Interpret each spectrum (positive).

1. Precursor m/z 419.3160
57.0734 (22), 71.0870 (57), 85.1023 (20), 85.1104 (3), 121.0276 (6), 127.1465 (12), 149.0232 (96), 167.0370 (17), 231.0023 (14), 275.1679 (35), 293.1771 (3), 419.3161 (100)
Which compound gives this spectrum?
Ion formula probably C26H43O4+. This ion alone may not settle the call. Retention time: 4.7 min.

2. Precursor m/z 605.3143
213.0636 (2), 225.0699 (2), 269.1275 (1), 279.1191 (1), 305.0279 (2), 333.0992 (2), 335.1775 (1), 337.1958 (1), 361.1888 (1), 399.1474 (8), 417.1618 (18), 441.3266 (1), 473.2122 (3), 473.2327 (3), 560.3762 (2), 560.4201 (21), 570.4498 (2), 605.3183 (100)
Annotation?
Ion formula probably C33H51O6P2+. A better scan would help confirm this. Retention time: 4.7 min.

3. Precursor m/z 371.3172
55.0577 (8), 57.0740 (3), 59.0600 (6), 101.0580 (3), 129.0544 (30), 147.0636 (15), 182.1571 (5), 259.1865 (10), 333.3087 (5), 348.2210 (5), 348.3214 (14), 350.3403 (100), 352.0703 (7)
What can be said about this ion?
C22H43O4+; most likely C22H42O4 as [M+H]+. No structure assigned. Much of the strong signal is not assigned to this ion. Retention time: 4.3 min.

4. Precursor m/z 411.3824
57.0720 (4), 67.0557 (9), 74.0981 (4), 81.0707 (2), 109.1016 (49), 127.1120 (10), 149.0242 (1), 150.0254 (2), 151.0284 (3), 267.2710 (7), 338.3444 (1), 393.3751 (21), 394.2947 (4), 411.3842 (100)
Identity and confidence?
Ion formula probably C26H51O3+. This spectrum alone may not be enough to confirm it. Confidence 0.68. Retention time: 4.6 min.
Peaks:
m/z 411.3842 C26H51O3+ (precursor)
m/z 393.3751 C26H49O2+ (loss of H2O)
m/z 127.1120 C8H15O+
m/z 109.1016 C8H13+

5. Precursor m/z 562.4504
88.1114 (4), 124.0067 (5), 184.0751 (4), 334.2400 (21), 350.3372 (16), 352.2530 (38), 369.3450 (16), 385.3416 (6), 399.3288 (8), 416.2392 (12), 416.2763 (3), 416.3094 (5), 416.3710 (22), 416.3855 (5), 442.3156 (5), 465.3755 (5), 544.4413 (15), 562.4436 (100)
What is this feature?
Neutral losses: H2O to 544.4413. Low-mass fragments fit 88.1114 C5H14N+. Retention time: 4.3 min.

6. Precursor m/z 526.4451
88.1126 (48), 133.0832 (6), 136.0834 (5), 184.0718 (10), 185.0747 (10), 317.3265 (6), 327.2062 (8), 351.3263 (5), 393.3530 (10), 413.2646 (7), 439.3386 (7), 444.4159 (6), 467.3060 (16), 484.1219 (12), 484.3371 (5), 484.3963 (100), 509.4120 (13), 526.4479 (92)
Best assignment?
Neutral losses: C3H6 to 484.3963. Low-mass fragments fit 88.1126 C5H14N+. Retention time: 4.1 min.

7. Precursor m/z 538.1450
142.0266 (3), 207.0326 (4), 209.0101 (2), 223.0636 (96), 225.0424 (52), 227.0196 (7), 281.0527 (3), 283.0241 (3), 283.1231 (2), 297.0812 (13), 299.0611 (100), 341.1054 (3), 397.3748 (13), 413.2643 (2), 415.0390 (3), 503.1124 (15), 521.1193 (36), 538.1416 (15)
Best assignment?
Reads as siloxane background ion. Confidence 0.95. Retention time: 4.4 min.

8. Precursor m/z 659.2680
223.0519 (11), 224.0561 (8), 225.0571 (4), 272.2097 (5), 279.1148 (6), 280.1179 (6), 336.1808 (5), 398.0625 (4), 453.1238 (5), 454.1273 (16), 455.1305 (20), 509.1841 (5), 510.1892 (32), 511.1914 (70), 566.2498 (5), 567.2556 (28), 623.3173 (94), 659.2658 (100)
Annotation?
Ion formula probably C33H50KO7P2+. This ion alone may not settle the call. Retention time: 4.7 min.

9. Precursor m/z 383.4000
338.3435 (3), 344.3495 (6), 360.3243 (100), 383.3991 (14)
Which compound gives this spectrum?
Ion formula probably C24H51N2O+. A better scan would help confirm this. Much of the strong signal is not assigned to this ion. Retention time: 4.5 min.

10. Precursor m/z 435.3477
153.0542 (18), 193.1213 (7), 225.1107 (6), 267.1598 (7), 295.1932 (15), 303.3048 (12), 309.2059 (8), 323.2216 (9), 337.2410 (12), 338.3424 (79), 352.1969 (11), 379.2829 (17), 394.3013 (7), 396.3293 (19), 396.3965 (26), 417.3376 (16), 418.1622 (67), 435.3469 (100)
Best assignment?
Neutral losses: H2O to 417.3376, C5H8O4 to 303.3048. Retention time: 4.6 min.

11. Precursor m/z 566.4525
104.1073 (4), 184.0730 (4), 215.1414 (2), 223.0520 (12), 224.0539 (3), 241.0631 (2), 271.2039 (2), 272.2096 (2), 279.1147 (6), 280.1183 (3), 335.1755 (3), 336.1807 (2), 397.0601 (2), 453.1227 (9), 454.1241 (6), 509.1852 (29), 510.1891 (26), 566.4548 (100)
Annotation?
Ion formula probably C30H65NO6P+. Retention time: 4.8 min.

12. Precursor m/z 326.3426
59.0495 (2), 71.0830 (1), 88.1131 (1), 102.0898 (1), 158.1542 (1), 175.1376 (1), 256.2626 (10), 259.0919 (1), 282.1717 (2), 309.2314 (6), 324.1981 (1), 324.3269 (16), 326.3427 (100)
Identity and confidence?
C21H44NO+; most likely C21H43NO as [M+H]+. No structure assigned. Retention time: 4.1 min.

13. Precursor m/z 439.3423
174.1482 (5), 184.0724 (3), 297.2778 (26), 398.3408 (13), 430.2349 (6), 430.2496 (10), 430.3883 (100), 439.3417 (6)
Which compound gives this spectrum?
Ion formula C26H47O5+; adduct and structure open. This ion alone may not settle the call. Much of the strong signal is not assigned to this ion. Retention time: 4.1 min.

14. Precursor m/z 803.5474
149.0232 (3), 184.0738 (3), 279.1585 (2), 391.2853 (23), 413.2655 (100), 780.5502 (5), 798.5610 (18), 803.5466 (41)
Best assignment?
Ion formula probably C48H76NaO8+. Likely class: Benzene and substituted derivatives. Confidence 0.87. Retention time: 4.2 min.
Peaks:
m/z 803.5466 C48H76NaO8+ (precursor)
m/z 413.2655 C24H38NaO4+
m/z 391.2853 C24H39O4+

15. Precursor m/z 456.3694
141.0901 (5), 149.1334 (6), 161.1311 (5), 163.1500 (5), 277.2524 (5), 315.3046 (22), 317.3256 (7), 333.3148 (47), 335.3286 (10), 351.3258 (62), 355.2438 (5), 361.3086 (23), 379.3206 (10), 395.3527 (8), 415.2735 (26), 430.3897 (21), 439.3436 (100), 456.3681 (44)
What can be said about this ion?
C26H50NO5+; most likely C26H46O5 as [M+NH4]+. No structure assigned. Confidence 0.86. Retention time: 4.1 min.
Peaks:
m/z 456.3681 C26H50NO5+ (precursor)
m/z 439.3436 C26H47O5+ (loss of NH3)
m/z 395.3527 C25H47O3+ (loss of CH3NO2)
m/z 379.3206 C24H43O3+ (loss of C2H7NO2)
m/z 361.3086 C24H41O2+ (loss of C2H9NO3)
m/z 351.3258 C23H43O2+ (loss of C3H7NO3)
m/z 333.3148 C23H41O+ (loss of C3H9NO4)
m/z 315.3046 C23H39+ (loss of C3H11NO5)
m/z 277.2524 C19H33O+ (loss of C7H17NO4)
m/z 149.1334 C11H17+
Ranked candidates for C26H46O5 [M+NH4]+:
CCCCCCCCCCCCCCCCCC=C1CC(CO)(COC(C)=O)OC1=O (0.23)
other (0.77)

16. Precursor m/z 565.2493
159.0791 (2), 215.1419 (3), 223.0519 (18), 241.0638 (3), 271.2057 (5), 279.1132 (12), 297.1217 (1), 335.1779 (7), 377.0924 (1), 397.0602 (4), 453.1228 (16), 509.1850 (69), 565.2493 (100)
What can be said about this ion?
Ion formula probably C29H43O7P2+. Confidence 0.58. Retention time: 4.8 min.
Peaks:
m/z 565.2493 C29H43O7P2+ (precursor)
m/z 509.1850 C25H35O7P2+ (loss of C4H8)
m/z 453.1228 C21H27O7P2+ (loss of C8H16)
m/z 397.0602 C17H19O7P2+ (loss of C12H24)
m/z 271.2057 C19H27O+
m/z 223.0519 C11H12O3P+
m/z 215.1419 C15H19O+

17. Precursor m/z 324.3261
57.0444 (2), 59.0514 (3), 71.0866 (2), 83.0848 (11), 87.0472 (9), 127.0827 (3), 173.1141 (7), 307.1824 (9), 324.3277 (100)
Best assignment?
Ion formula probably C21H42NO+. Retention time: 4.1 min.

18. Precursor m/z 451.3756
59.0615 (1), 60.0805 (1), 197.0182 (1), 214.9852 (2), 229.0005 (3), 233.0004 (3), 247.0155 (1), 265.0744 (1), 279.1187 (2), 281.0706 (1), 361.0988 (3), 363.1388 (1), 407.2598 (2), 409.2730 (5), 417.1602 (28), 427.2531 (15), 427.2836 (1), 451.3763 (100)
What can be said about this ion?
Ion formula probably C26H52NaO4+. This ion alone may not settle the call. Retention time: 4.7 min.

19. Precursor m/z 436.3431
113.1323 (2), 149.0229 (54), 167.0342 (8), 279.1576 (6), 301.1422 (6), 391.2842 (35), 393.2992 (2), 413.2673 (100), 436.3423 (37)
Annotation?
Ion formula C26H46NO4+; adduct and structure open. A better scan would help confirm this. Retention time: 4.1 min.

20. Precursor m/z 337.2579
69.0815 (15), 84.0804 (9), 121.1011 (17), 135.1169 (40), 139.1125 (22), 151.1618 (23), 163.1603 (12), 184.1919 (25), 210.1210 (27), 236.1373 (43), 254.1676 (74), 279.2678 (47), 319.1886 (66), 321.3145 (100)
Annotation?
Low-mass fragments fit 139.1125 C9H15O+, 135.1169 C10H15+, 121.1011 C9H13+, 84.0804 C5H10N+. Retention time: 4.6 min.

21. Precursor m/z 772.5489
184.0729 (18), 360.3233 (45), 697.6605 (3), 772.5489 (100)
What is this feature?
Probably PC 34:3;O, C42H78NO9P, as [M+H]+. This ion alone may not settle the call. Confidence 0.76. Retention time: 4.6 min.
Peaks:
m/z 772.5489 C42H79NO9P+ (precursor)
m/z 184.0729 C5H15NO4P+

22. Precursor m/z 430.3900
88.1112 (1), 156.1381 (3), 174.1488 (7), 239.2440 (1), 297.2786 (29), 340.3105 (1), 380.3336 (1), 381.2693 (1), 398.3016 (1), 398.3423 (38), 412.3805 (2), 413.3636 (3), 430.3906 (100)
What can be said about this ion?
C25H52NO4+; most likely C25H51NO4 as [M+H]+. No structure assigned. Retention time: 4.1 min.

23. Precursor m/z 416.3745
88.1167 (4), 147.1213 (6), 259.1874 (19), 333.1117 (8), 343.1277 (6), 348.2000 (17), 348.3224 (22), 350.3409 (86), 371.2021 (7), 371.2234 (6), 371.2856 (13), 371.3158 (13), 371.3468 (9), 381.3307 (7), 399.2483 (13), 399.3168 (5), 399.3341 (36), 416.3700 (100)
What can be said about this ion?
Formula candidates: C24H50NO4+, score 0.18. Neutral losses: C2H7N to 371.3158. Retention time: 4.3 min.

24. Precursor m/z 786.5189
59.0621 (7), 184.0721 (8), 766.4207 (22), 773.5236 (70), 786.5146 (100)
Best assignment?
Ion formula probably C46H68N5O6+. This ion alone may not settle the call. Retention time: 4.3 min.

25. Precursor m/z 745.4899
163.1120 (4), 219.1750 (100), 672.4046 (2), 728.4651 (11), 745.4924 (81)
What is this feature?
Tentatively CC(C)(C)c1cc(Cn2c(=O)n(Cc3cc(C(C)(C)C)c(O)c(C(C)(C)C)c3)c(=O)n(Cc3cc(C(C)(C)C)c(O)c(C(C)(C)C)c3)c2=O)ccc1O (C44H61N3O6, [M+NH4]+). Likely class: Benzene and substituted derivatives. Confidence 0.67. Retention time: 4.2 min.
Peaks:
m/z 745.4924 C44H65N4O6+ (precursor)
m/z 728.4651 C44H62N3O6+ (loss of NH3)
m/z 219.1750 C15H23O+
m/z 163.1120 C11H15O+
Ranked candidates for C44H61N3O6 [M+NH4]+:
CC(C)(C)c1cc(Cn2c(=O)n(Cc3cc(C(C)(C)C)c(O)c(C(C)(C)C)c3)c(=O)n(Cc3cc(C(C)(C)C)c(O)c(C(C)(C)C)c3)c2=O)ccc1O (0.67)
other (0.33)

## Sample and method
Organism or sample type: Mus musculus
Treatment: maternal Western high-fat diet, no BPA
Time: 10 months
Material: plasma
Project: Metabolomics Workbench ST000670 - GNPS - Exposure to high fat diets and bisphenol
Tags: Metabolomics Workbench, ST000670, MS analysis
